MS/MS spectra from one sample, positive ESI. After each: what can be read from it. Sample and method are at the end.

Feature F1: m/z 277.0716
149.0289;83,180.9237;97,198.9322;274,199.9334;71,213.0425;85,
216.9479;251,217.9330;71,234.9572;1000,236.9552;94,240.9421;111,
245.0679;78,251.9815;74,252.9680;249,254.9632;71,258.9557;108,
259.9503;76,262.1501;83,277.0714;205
Likely inorganic or metal-containing ion. A better scan would help confirm this. Elutes at 1.0 min.

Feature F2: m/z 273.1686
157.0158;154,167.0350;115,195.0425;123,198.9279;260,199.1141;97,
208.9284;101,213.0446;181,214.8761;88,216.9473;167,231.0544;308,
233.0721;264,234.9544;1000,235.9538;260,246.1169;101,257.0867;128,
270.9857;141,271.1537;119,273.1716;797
Likely inorganic or metal-containing ion. A better scan would help confirm this. Elutes at 2.0 min.

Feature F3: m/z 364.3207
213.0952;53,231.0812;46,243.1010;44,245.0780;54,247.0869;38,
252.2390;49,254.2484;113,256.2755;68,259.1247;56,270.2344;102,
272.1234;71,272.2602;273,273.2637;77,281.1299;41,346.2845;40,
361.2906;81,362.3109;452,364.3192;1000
Likely formula C23H42NO2 ([M]+, ion C23H42NO2+). Elutes at 3.5 min.

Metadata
Sample origin: Cyanobacteria
Instrument: microTOF LC
Preparation in this study: Crude extracts and 75% and 100% MeOH fractions after C8 chromatography; analysed by LC-MS on a microTOF LC instrument.
Material: culture extract
Method: microTOF LC
Setting: freshwater
Study: Freshwater Cyanobacteria Crudes and Fractions University of Hawaii at Manoa
